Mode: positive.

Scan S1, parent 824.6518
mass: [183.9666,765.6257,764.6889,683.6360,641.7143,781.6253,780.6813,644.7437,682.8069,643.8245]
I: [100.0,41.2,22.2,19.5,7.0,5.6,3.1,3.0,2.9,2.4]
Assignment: Best ion formula, uncertain: C48H91NO7P+. A better scan would help confirm this. Much of the strong signal is not assigned to this ion. Retention time: 61.7 min.

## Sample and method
Sample origin: Homo sapiens
MS platform: LTQ Orbitrap Velos
Preparation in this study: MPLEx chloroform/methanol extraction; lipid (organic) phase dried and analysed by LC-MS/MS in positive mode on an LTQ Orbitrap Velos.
Treatment: icMERS-CoV infection
Time: 12 hours
Method: lipidomics, positive mode
Material: Calu-3 2B4 cells
Data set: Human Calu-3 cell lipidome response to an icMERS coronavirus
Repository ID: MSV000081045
